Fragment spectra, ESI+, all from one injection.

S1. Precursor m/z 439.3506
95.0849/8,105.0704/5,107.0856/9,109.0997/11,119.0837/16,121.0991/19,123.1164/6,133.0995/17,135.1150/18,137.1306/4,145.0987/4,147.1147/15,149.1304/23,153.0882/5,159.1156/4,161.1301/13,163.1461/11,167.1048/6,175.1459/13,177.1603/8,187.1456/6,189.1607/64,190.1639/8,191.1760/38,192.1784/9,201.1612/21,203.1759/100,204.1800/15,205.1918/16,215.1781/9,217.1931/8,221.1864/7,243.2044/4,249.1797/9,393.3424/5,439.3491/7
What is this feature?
Small ions: 123.1164 C9H15+, 107.0856 C8H11+, 105.0704 C8H9+, 95.0849 C7H11+. Ranked ion formulas (unconfirmed): C25H47N2O4+ (score 0.22, explains 35%). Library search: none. Elutes at 468 s.

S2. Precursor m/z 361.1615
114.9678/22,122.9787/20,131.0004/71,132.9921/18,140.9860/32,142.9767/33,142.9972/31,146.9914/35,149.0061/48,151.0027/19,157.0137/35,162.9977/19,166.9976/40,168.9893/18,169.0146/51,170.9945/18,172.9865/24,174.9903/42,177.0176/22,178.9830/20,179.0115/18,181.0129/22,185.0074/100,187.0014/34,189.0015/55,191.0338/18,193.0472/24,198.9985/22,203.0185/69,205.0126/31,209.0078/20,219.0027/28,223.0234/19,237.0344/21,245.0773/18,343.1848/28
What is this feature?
Tentative composition C18H26NaO6+. Elutes at 474 s.

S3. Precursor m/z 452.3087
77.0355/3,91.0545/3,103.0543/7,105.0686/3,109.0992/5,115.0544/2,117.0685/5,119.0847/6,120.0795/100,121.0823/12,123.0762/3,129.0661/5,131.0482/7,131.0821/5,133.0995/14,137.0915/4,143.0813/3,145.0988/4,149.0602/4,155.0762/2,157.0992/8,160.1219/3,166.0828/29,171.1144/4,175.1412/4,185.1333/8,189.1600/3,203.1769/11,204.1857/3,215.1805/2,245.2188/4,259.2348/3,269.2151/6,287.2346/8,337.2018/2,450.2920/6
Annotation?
Small ions: 131.0821 C5H11N2O2+, 103.0543 C8H7+. Formula: undetermined. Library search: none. Elutes at 474 s.

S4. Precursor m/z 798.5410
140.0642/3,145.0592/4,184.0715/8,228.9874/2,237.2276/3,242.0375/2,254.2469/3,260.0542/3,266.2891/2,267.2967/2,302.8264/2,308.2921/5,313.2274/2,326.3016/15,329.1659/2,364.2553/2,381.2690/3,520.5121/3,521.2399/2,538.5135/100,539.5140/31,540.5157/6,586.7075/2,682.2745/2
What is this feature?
Tentative composition C40H80NO12S+. This scan alone may not settle the call. Elutes at 549 s.

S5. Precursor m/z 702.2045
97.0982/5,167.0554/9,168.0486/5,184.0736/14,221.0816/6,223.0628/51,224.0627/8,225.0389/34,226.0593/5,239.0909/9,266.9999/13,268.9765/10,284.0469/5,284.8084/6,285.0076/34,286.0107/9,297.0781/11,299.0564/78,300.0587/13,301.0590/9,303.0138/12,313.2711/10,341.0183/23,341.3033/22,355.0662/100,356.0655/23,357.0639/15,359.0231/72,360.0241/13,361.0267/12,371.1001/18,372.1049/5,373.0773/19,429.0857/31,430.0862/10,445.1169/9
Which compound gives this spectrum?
Likely siloxane background ion. Elutes at 558 s.

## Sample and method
Organism: Mus musculus
Mass spectrometer: impact
Run details: health: healthy; method: C18 RP-UHPLC, Bruker Maxis Impact, positive ESI; material: caecum tissue; extract: methanol-water (1:1)
Study: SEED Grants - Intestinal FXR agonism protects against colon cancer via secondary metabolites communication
Tags: SEED Grants, Mouse, GNPS, Metabolomics
